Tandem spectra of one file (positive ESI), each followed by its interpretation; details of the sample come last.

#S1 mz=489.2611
335.2575|100(C21H35O3+)  155.0101|34(C3H8O5P+)  261.2211|32(C18H29O+)  243.2103|16(C18H27+)  317.2473|15(C21H33O2+)  471.2507|13(C24H40O7P+ (loss of H2O))  229.0462|8  135.1164|7(C10H15+)  121.1012|7(C9H13+)  109.1012|7(C8H13+)  81.0705|6(C6H9+)  95.0860|6(C7H11+)  173.1327|6(C13H17+)  149.1325|5(C11H17+)  133.1014|5(C10H13+)  211.0359|4(C6H12O6P+)  93.0704|4(C7H9+)  159.1168|4(C12H15+)
Which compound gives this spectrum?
Best ion formula, uncertain: C24H42O8P+. Class: Glycerophospholipids. Confidence 0.79. tR 6.6 min.

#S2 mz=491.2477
109.1013|100(C8H13+)  151.1116|100(C10H15O+)  133.1012|66(C10H13+)  225.1849|46(C14H25O2+)  127.1116|45(C8H15O+)  169.1219|43(C10H17O2+)  127.0390|34(C6H7O3+)  337.2723|32  85.0287|28(C4H5O2+)  107.0856|26(C8H11+)  155.0104|24  243.1938|21  123.1170|16(C9H15+)  159.0288|13(C6H7O5+)  81.0704|12(C6H9+)  145.0491|12(C6H9O4+)  187.1319|12  105.0186|11(C3H5O4+)
Annotation?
Best ion formula, uncertain: C23H39O11+. Confidence 0.72. tR 6.6 min.

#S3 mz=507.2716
335.2573|100(C21H35O3+)  155.0099|18(C3H8O5P+)  195.0025|16  95.0859|15(C7H11+)  261.2225|13(C18H29O+)  507.2693|12(precursor)  81.0706|11(C6H9+)  109.1020|10(C8H13+)  173.0221|8(C3H10O6P+)  133.1013|7(C10H13+)  313.2737|7(C19H37O3+)  147.1172|7(C11H15+)  317.2484|7(C21H33O2+)  67.0550|6(C5H7+)  93.0703|6(C7H9+)  98.9848|6(H4O4P+)  471.2545|5  121.1017|5(C9H13+)
Which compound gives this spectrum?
Likely the lipid LPG 18:3 (C24H43O9P, [M+H]+). Confidence 0.79. tR 6.6 min.

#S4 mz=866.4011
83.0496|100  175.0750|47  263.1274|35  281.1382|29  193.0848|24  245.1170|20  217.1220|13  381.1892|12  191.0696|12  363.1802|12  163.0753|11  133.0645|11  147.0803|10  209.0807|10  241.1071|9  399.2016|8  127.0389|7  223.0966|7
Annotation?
Low-mass fragments fit 83.0496 C5H7O+. tR 6.6 min.

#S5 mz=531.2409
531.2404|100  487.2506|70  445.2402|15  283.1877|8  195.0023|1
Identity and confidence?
Losses from the precursor: CO2 to 487.2506, C3H2O3 to 445.2402. tR 6.6 min.

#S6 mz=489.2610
335.2574|100(C21H35O3+)  155.0102|52(C3H8O5P+)  261.2210|41(C18H29O+)  243.2104|19(C18H27+)  81.0704|15(C6H9+)  317.2471|13(C21H33O2+)  95.0860|13(C7H11+)  149.1325|10(C11H17+)  135.1167|10(C10H15+)  109.1014|10(C8H13+)  67.0548|8(C5H7+)  471.2483|8  147.1167|8(C11H15+)  107.0858|8(C8H11+)  121.1013|8(C9H13+)  93.0704|7(C7H9+)  98.9845|7(H4O4P+)  161.1319|7(C12H17+)
Which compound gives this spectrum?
Best ion formula, uncertain: C24H42O8P+. Class: Glycerophospholipids. Confidence 0.79. tR 6.6 min.

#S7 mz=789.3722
269.1897|100(C19H25O+)  287.1998|54(C19H27O2+)  709.4144|33(C38H61O12+ (loss of SO3))  85.0289|32(C4H5O2+)  251.1793|28(C19H23+)  129.0545|17(C6H9O3+)  71.0497|15(C4H7O+)  147.0654|8(C6H11O4+)  565.2994|7(C30H45O10+)  431.3147|6(C27H43O4+)  139.0753|5(C8H11O2+)  627.8132|5  97.0285|5(C5H5O2+)  195.1151|4  210.8947|4  431.2525|4  401.2352|4(C21H37O5S+)  587.8387|4
What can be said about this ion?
Likely formula C38H60O15S ([M+H]+, ion C38H61O15S+). Confidence 0.71. tR 6.7 min.

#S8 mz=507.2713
335.2574|100(C21H35O3+)  195.0029|19  155.0097|12(C3H8O5P+)  261.2205|12(C18H29O+)  507.2695|9(precursor)  67.0548|9(C5H7+)  95.0858|8(C7H11+)  317.2468|8(C21H33O2+)  173.0207|8(C3H10O6P+)  98.9845|7(H4O4P+)  109.1014|7(C8H13+)  313.2737|7(C19H37O3+)  81.0704|7(C6H9+)  243.2108|7(C18H27+)  93.0703|7(C7H9+)  121.1011|6(C9H13+)  123.1167|6(C9H15+)  135.1164|6(C10H15+)
Which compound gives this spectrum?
Likely the lipid LPG 18:3 (C24H43O9P, [M+H]+). Confidence 0.78. tR 6.7 min.

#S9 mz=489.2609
335.2575|100(C21H35O3+)  155.0101|60(C3H8O5P+)  261.2207|37(C18H29O+)  95.0858|21(C7H11+)  243.2105|16(C18H27+)  81.0704|15(C6H9+)  317.2467|14(C21H33O2+)  109.1013|13(C8H13+)  135.1166|13(C10H15+)  98.9846|10(H4O4P+)  67.0549|10(C5H7+)  123.1170|10(C9H15+)  149.1321|9(C11H17+)  229.0476|8(C6H14O7P+)  471.2503|8(C24H40O7P+ (loss of H2O))  131.0856|8(C10H11+)  121.1011|8(C9H13+)  161.1326|8(C12H17+)
What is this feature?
Best ion formula, uncertain: C24H42O8P+. Class: Glycerophospholipids. Confidence 0.79. tR 6.7 min.

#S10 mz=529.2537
529.2514|100(precursor)  195.0028|89(C3H9NaO6P+)  176.9923|34(C3H7NaO5P+)  335.2586|21(C21H35O3+)  437.2061|17(C21H35NaO6P+ (loss of C3H8O3))  338.1731|13(C18H26O6+•)  338.1370|11  269.0406|9(C6H15NaO8P+)  511.2437|8(C24H41NaO8P+ (loss of H2O))  415.9513|6  343.8029|6  71.9320|5  144.8464|5
Which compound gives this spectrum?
A weak lead: LPG 18:3, C24H43O9P, [M+Na]+. Confidence 0.52. tR 6.7 min.

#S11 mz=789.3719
269.1896|100(C19H25O+)  287.2001|67(C19H27O2+)  709.4155|38(C38H61O12+ (loss of SO3))  251.1787|34(C19H23+)  85.0288|29(C4H5O2+)  129.0545|24(C6H9O3+)  565.2999|15(C30H45O10+)  431.3125|12  71.0498|12(C4H7O+)  147.0649|8(C6H11O4+)  139.0748|6(C8H11O2+)  419.2417|6  401.2302|5(C28H33S+)  395.2957|5(C27H39O2+)  299.2355|5  241.1944|5(C18H25+)  115.0392|4(C5H7O3+)  97.0287|4(C5H5O2+)
Which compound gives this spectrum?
Likely formula C38H60O15S ([M+H]+, ion C38H61O15S+). Confidence 0.72. tR 6.7 min.
Candidates for C38H60O15S [M+H]+, with the chance of each: 0.10 CC1CCC2(OC1)OC1CC3C4CC=C5CC(O)CC(OC6OCC(OS(=O)(=O)O)C(O)C6OC6OC(C)C(O)C(O)C6O)C5(C)C4CCC3(C)C1C2C; 0.90 something else

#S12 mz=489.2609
335.2575|100(C21H35O3+)  155.0101|48(C3H8O5P+)  261.2208|45(C18H29O+)  243.2100|21(C18H27+)  81.0705|16(C6H9+)  317.2471|16(C21H33O2+)  95.0858|15(C7H11+)  471.2500|14(C24H40O7P+ (loss of H2O))  121.1013|12(C9H13+)  135.1170|11(C10H15+)  109.1015|11(C8H13+)  149.1323|10(C11H17+)  98.9846|9(H4O4P+)  107.0856|9(C8H11+)  123.1170|8(C9H15+)  133.1011|8(C10H13+)  175.1478|7(C13H19+)  67.0549|7(C5H7+)
Identity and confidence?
Best ion formula, uncertain: C24H42O8P+. Class: Glycerophospholipids. Confidence 0.79. tR 6.7 min.

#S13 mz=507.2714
335.2572|100(C21H35O3+)  261.2213|14(C18H29O+)  155.0105|13(C3H8O5P+)  195.0034|11  95.0857|11(C7H11+)  507.2652|10  81.0703|10(C6H9+)  109.1014|8(C8H13+)  243.2105|8(C18H27+)  135.1164|7(C10H15+)  173.0206|7(C3H10O6P+)  67.0548|7(C5H7+)  161.1323|7(C12H17+)  313.2740|6(C19H37O3+)  98.9842|6(H4O4P+)  93.0701|6(C7H9+)  119.0856|6(C9H11+)  107.0859|6(C8H11+)
Best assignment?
Likely the lipid LPG 18:3 (C24H43O9P, [M+H]+). Confidence 0.78. tR 6.7 min.

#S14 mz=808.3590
83.0496|100(C5H7O+)  245.1176|25(C15H17O3+)  127.0388|23(C6H7O3+)  163.0754|16(C10H11O2+)  85.0290|14(C4H5O2+)  105.0183|12(C3H5O4+)  231.0492|12(C9H11O7+)  145.0496|11(C6H9O4+)  489.2474|11(C27H37O8+)  175.0752|10(C11H11O2+)  405.1869|10(C29H25O2+)  109.0286|9(C6H5O2+)  223.0965|9(C12H15O4+)  191.0701|8(C11H11O3+)  217.1223|7(C14H17O2+)  305.1383|7(C17H21O5+)  113.0597|7(C6H9O2+)  227.1063|7(C15H15O2+)
Annotation?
Likely formula C36H54O19 ([M+NH4]+, ion C36H58NO19+). Confidence 0.84. tR 6.7 min.

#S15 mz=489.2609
335.2573|100(C21H35O3+)  155.0101|52(C3H8O5P+)  261.2210|39(C18H29O+)  243.2097|17  95.0859|16(C7H11+)  121.1011|14(C9H13+)  317.2466|13(C21H33O2+)  81.0703|13(C6H9+)  135.1171|11(C10H15+)  149.1327|10(C11H17+)  161.1321|10(C12H17+)  471.2531|9(C24H40O7P+ (loss of H2O))  173.1331|9(C13H17+)  109.1017|8(C8H13+)  133.1016|8(C10H13+)  147.1173|8(C11H15+)  67.0551|8(C5H7+)  123.1174|7(C9H15+)
Annotation?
Best ion formula, uncertain: C24H42O8P+. Class: Glycerophospholipids. Confidence 0.79. tR 6.7 min.

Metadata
Source: Senecio
Instrument: Orbitrap Fusion
Run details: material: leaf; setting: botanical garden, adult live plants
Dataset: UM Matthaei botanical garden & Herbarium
Keywords: Plant peptides
